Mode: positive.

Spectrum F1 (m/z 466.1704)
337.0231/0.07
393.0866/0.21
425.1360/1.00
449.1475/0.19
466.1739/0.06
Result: Tentative formulas, best first: C26H25N3NaO4+ 0.10. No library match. It comes off at 0.5 min.

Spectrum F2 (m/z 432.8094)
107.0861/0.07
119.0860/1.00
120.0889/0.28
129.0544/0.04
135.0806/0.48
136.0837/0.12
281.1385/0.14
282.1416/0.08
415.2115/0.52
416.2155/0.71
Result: By mass alone: 119.0860 C9H11+, 107.0861 C8H11+. Formula: undetermined. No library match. It comes off at 0.6 min.

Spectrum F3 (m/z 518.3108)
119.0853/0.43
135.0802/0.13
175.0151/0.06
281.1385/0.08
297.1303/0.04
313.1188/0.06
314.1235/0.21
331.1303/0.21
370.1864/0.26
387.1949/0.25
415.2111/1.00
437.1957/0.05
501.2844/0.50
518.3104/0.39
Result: Precursor loses NH3 to 501.2844. By mass alone: 119.0853 C9H11+. Formula: undetermined. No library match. It comes off at 0.8 min.

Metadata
Species: Mus musculus
Study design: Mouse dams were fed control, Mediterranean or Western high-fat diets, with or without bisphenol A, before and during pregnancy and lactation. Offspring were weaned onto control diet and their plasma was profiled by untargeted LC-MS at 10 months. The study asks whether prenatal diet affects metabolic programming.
Time: 10 months
Treatment: maternal Mediterranean diet plus BPA
Material: plasma
Data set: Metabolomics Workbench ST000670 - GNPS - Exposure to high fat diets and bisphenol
